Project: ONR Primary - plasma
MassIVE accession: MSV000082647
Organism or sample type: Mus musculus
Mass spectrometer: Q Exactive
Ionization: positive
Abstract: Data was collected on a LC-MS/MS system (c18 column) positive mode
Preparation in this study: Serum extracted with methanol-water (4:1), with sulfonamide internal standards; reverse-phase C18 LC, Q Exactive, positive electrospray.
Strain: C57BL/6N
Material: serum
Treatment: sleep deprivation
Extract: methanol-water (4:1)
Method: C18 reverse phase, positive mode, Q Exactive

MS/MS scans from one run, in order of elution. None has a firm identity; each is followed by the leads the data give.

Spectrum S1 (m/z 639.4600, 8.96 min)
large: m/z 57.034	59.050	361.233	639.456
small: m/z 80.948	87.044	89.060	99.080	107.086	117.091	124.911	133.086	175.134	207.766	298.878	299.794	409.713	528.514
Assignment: By mass alone: 133.086 C6H13O3+, 117.091 C6H13O2+, 107.086 C8H11+, 89.060 C4H9O2+, 87.044 C4H7O2+, 59.050 C3H7O+, 57.034 C3H5O+. Formula: undetermined. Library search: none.

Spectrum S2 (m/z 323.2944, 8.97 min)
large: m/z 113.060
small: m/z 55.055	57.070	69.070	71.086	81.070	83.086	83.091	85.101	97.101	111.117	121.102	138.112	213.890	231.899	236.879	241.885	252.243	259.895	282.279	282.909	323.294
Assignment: Tentative composition C21H39O2+. Estimated probability 0.61.
Peak assignments: m/z 323.294 precursor; m/z 113.060 C6H9O2+; m/z 97.101 C7H13+; m/z 83.086 C6H11+; m/z 69.070 C5H9+; m/z 57.070 C4H9+

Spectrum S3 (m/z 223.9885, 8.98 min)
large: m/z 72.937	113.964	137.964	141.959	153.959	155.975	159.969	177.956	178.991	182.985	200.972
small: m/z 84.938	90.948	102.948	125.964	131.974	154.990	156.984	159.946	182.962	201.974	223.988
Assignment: Reads as inorganic or metal-containing ion. Estimated probability 0.80.

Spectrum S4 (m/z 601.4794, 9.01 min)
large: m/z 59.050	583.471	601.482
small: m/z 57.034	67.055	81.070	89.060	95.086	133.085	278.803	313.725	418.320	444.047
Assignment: Tentative composition C36H66NaO5+. Estimated probability 0.72.
Peak assignments: m/z 601.482 precursor; m/z 583.471 C36H64NaO4+ (H2O lost); m/z 95.086 C7H11+; m/z 81.070 C6H9+; m/z 67.055 C5H7+; m/z 59.050 C3H7O+; m/z 57.034 C3H5O+

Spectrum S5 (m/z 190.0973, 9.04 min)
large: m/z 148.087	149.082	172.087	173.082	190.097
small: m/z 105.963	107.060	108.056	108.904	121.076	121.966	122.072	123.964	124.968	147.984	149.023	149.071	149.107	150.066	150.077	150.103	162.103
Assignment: Likely formula C10H11N3O ([M+H]+, ion C10H12N3O+). Estimated probability 0.75.
Structure candidates for C10H11N3O [M+H]+, most likely first: 0.10 Cc1cc(C)n2c(=O)cc(C)nc2n1 (in silico); 0.90 other
Peak assignments: m/z 190.097 precursor; m/z 172.087 C10H10N3+ (H2O lost); m/z 162.103 C9H12N3+ (CO lost); m/z 150.066 C7H8N3O+ (C3H4 lost); m/z 149.071 C8H9N2O+ (C2H3N lost); m/z 148.087 C8H10N3+ (C2H2O lost); m/z 122.072 C6H8N3+ (C4H4O lost); m/z 121.076 C7H9N2+ (C3H3NO lost); m/z 108.056 C5H6N3+ (C5H6O lost); m/z 107.060 C6H7N2+ (C4H5NO lost)

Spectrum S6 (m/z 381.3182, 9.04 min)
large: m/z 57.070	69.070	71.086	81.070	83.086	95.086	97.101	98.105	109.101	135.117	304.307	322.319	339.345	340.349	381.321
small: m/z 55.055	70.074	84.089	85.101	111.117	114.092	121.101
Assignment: By mass alone: 135.117 C10H15+, 121.101 C9H13+, 114.092 C6H12NO+, 111.117 C8H15+, 109.101 C8H13+, 97.101 C7H13+, 95.086 C7H11+, 85.101 C6H13+, 83.086 C6H11+, 81.070 C6H9+, 71.086 C5H11+, 69.070 C5H9+, 57.070 C4H9+, 55.055 C4H7+. Formula: undetermined. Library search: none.

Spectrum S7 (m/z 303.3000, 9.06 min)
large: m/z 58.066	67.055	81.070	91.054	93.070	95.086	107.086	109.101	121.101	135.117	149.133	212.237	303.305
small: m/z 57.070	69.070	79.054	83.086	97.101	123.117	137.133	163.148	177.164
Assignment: Precursor loses C3H9NO2 to 212.237. By mass alone: 97.101 C7H13+, 95.086 C7H11+, 93.070 C7H9+, 91.054 C7H7+, 83.086 C6H11+, 81.070 C6H9+, 79.054 C6H7+, 69.070 C5H9+, 67.055 C5H7+, 58.066 C3H8N+, 57.070 C4H9+. Often a marker: 91.054 (benzyl or tropylium); isomers are possible. Candidate ion formulas, none certain: C17H39N2O2+ 0.34. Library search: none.

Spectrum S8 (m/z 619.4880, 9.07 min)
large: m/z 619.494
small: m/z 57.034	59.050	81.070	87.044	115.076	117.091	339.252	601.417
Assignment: Tentative composition C36H68NaO6+. This scan alone may not settle the call. Estimated probability 0.82.
Peak assignments: m/z 619.494 precursor; m/z 339.252 C20H35O4+; m/z 117.091 C6H13O2+; m/z 115.076 C6H11O2+; m/z 87.044 C4H7O2+; m/z 81.070 C6H9+; m/z 59.050 C3H7O+; m/z 57.034 C3H5O+

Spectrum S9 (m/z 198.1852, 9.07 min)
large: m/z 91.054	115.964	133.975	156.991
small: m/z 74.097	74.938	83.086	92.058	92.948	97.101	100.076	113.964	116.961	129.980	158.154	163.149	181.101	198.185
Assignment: The ion is C12H24NO+. This scan alone may not settle the call. Some main peaks are unassigned, so the spectrum may be mixed.

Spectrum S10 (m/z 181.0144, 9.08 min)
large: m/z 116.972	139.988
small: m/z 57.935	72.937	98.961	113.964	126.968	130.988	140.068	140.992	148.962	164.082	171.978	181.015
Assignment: Reads as inorganic or metal-containing ion. Estimated probability 0.80.

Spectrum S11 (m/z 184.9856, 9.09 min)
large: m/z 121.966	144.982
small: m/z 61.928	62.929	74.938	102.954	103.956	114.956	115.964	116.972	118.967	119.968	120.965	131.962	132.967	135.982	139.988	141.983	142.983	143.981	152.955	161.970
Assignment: Reads as inorganic or metal-containing ion. Estimated probability 0.80.

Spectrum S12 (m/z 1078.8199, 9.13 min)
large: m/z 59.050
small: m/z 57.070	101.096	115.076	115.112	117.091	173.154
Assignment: By mass alone: 173.154 C10H21O2+, 117.091 C6H13O2+, 115.112 C7H15O+, 59.050 C3H7O+, 57.070 C4H9+. Formula: undetermined. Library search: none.

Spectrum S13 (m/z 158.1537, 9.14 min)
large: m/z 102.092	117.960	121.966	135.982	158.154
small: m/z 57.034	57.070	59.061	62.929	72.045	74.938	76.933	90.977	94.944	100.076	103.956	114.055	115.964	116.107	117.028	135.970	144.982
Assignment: Likely formula C9H19NO ([M+H]+, ion C9H20NO+).

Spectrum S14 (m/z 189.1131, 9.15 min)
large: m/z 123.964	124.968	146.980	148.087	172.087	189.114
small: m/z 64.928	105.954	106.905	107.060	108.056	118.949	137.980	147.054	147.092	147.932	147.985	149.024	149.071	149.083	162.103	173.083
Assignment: The ion is C10H13N4+. This scan alone may not settle the call.

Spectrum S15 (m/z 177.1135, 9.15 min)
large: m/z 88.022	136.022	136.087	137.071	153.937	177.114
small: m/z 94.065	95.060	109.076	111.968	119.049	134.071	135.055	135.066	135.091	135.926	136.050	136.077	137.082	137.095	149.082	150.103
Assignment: Tentative composition C9H13N4+. This scan alone may not settle the call.
